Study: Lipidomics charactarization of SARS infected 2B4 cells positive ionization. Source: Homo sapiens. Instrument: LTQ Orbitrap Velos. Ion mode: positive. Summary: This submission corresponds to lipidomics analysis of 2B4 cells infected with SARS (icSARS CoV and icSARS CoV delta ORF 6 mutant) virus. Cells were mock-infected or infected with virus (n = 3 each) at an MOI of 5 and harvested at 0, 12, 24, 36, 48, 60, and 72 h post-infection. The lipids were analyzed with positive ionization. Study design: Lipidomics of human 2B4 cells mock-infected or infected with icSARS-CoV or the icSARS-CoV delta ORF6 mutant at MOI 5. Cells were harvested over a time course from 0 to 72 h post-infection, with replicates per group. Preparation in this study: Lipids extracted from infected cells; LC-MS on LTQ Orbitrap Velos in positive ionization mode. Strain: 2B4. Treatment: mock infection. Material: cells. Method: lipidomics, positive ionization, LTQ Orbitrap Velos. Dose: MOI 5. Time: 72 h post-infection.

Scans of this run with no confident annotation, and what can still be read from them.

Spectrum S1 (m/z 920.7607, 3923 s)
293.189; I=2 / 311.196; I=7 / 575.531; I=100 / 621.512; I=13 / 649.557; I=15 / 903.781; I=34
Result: Composition C59H102NO6+; not identified further. A better scan would help confirm this.

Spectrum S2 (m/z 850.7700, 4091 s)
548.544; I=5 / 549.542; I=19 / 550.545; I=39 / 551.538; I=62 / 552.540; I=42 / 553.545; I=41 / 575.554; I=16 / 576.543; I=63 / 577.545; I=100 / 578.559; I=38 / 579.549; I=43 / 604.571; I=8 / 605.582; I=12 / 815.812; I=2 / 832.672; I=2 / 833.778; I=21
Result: Best ion formula, uncertain: C53H102NO6+. What was isolated is the M+2 isotope of that ion.

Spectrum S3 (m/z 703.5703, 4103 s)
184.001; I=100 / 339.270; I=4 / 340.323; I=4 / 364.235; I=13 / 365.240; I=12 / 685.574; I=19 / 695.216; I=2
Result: Candidate ion formulas, none certain: C39H80N2O6P+, score 0.23.

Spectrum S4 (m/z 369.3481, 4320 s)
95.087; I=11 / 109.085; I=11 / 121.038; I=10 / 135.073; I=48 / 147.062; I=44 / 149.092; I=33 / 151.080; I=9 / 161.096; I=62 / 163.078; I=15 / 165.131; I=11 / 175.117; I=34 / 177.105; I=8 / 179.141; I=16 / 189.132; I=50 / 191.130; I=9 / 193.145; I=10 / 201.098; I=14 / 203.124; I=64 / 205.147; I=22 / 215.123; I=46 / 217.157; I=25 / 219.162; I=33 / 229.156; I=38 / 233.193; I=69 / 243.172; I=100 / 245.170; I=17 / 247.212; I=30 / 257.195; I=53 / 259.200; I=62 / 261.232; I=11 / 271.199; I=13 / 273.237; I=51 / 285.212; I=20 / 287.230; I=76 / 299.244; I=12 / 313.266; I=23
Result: Composition C27H45+; not identified further. A better scan would help confirm this. Some main peaks are unassigned, so the spectrum may be mixed.

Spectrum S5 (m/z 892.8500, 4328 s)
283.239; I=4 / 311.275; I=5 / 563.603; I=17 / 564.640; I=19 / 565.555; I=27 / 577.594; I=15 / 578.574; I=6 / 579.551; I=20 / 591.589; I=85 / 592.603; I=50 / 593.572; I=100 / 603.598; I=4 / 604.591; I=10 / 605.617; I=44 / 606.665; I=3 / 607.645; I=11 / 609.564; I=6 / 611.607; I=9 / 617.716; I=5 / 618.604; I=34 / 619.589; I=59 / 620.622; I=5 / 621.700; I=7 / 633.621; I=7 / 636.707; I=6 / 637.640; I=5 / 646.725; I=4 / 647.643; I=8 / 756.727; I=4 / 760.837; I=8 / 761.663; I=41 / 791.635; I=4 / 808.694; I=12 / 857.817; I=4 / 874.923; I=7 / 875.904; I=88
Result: Best ion formula, uncertain: C57H112NO5+. What was isolated is the M+2 isotope of that ion.

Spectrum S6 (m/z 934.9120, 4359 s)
523.473; I=8 / 549.500; I=5 / 551.528; I=57 / 577.617; I=9 / 579.592; I=12 / 605.646; I=3 / 607.607; I=3 / 633.618; I=28 / 635.666; I=11 C43H87O2+ / 661.644; I=100 C44H85O3+ / 674.530; I=3 / 675.639; I=3 / 689.676; I=12 C46H89O3+ / 917.862; I=14
Result: Likely formula C60H116O5 ([M+NH4]+, ion C60H120NO5+). Likely class: Glycerolipids.

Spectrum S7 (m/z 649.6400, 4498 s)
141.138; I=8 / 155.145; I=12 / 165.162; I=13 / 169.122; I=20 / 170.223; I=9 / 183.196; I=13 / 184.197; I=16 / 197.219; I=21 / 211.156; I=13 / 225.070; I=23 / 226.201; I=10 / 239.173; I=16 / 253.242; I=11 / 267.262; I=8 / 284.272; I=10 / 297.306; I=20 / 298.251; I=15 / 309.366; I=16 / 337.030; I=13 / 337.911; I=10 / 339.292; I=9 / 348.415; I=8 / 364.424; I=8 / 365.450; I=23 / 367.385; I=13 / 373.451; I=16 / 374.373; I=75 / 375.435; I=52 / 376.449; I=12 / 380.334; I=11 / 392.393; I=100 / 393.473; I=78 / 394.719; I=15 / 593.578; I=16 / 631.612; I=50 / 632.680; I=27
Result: Mass differences fit C4H8 to 593.578. By mass alone: 169.122 C10H17O2+, 165.162 C12H21+, 141.138 C8H17N2+.

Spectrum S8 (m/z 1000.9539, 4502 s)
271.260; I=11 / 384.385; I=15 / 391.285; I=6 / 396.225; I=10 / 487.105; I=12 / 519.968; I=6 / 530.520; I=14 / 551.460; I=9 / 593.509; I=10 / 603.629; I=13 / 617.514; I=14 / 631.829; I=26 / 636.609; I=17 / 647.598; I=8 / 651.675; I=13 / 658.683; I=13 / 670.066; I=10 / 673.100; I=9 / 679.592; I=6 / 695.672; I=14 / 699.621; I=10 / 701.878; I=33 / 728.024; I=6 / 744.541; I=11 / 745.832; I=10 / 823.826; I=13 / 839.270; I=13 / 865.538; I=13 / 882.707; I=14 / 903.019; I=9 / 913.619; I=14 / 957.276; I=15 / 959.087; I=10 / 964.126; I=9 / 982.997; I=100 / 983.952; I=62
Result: Best ion formula, uncertain: C65H126NO5+.

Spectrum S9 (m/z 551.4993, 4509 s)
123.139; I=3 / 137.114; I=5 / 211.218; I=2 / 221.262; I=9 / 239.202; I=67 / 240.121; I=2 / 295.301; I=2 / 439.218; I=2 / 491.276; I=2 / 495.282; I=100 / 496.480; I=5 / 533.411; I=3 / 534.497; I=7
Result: Best ion formula, uncertain: C35H67O4+. A better scan would help confirm this.

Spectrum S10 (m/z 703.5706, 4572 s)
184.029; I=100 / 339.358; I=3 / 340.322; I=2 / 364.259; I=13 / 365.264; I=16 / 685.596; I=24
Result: Candidate ion formulas, none certain: C42H81NaO4P+, score 0.24; C39H80N2O6P+, score 0.13.

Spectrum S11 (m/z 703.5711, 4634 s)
184.015; I=100 C7H7NO3P+ / 339.341; I=3 / 340.326; I=6 / 364.225; I=14 / 365.219; I=12 / 373.379; I=3 / 391.463; I=7 / 401.467; I=4 / 419.367; I=5 / 605.590; I=2 / 685.642; I=20 / 686.733; I=2
Result: Best ion formula, uncertain: C39H80N2O6P+. A better scan would help confirm this.

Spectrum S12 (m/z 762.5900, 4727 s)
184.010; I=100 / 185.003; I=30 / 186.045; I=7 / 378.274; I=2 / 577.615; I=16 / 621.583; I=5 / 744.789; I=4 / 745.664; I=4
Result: Best ion formula, uncertain: C42H85NO8P+. A better scan would help confirm this.

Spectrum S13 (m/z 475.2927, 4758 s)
111.013; I=6 / 125.990; I=7 / 232.927; I=6 / 234.738; I=4 / 280.920; I=5 / 285.011; I=6 / 300.078; I=6 / 307.108; I=39 C16H20O4P+ loss of C12H24 / 363.168; I=100 C20H28O4P+ loss of C8H16 / 396.991; I=6 / 414.154; I=6 / 419.232; I=51 C24H36O4P+ loss of C4H8 / 437.225; I=7
Result: Best ion formula, uncertain: C28H44O4P+. This spectrum alone may not be enough to confirm it.
Candidates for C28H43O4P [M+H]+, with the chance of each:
- bis(2,4-ditert-butylphenyl) hydrogen phosphate, CC(C)(C)c1ccc(OP(=O)(O)Oc2ccc(C(C)(C)C)cc2C(C)(C)C)c(C(C)(C)C)c1: 0.22
- bis(3,5-ditert-butyl-4-hydroxyphenyl)phosphinic acid, CC(C)(C)c1cc(P(=O)(O)c2cc(C(C)(C)C)c(O)c(C(C)(C)C)c2)cc(C(C)(C)C)c1O: 0.04
- CC(C)(C)c1cc(-c2cc(C(C)(C)C)cc(C(C)(C)C)c2OP(O)O)c(O)c(C(C)(C)C)c1: 0.03
- bis(3,5-ditert-butylphenyl) hydrogen phosphate, CC(C)(C)c1cc(OP(=O)(O)Oc2cc(C(C)(C)C)cc(C(C)(C)C)c2)cc(C(C)(C)C)c1: 0.03
- other: 0.68

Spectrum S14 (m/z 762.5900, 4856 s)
184.023; I=100 C7H6NO5+ / 185.083; I=29 C12H11NO+• / 186.070; I=10 / 577.572; I=18 / 621.482; I=12 C34H70O7P+ loss of C8H15NO / 719.596; I=3 / 736.877; I=2 / 744.719; I=2
Result: Best ion formula, uncertain: C42H85NO8P+. A better scan would help confirm this.

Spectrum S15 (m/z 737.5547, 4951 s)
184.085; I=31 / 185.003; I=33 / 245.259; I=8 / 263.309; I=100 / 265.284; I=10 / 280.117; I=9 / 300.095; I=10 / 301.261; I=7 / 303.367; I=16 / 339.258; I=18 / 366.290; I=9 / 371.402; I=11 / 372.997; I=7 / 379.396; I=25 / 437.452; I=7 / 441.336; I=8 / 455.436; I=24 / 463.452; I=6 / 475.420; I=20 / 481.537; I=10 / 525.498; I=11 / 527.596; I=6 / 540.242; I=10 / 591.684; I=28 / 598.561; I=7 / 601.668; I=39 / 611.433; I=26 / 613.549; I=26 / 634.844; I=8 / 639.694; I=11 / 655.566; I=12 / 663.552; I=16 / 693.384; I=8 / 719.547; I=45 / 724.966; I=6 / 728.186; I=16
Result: Mass differences fit H2O to 719.547, C2H2O3 to 663.552.

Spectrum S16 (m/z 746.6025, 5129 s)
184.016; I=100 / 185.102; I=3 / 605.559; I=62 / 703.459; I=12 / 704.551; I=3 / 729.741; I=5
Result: Candidate ion formulas, none certain: C42H85NO7P+, score 0.27.

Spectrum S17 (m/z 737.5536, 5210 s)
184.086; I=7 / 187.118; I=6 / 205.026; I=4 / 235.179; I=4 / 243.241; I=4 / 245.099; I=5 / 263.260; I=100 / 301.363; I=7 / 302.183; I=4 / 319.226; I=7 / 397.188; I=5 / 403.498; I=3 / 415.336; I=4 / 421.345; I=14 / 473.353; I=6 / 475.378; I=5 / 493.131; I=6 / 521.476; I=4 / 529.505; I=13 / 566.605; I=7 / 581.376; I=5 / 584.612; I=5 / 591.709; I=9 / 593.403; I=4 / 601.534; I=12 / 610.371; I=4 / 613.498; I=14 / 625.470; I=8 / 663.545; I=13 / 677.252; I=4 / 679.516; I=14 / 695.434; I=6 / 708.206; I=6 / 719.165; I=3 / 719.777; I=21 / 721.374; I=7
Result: Candidate ion formulas, none certain: C42H78N2O6P+, score 0.11.

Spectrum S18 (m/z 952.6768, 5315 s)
263.255; I=18 / 304.668; I=9 / 341.306; I=8 / 505.505; I=10 / 578.572; I=32 / 579.530; I=10 C37H71O4+ / 600.594; I=40 / 601.754; I=16 / 605.641; I=52 / 607.486; I=20 C37H67O6+ / 614.686; I=10 / 633.638; I=23 / 641.716; I=12 / 651.670; I=30 / 653.957; I=14 / 692.617; I=46 / 696.787; I=8 / 793.707; I=12 / 816.556; I=76 C40H83NO13P+ loss of C10H16 / 831.731; I=39 / 867.690; I=96 / 891.651; I=15 / 893.789; I=19 / 916.513; I=33 / 935.677; I=100 / 936.510; I=42
Result: Best ion formula, uncertain: C50H99NO13P+.
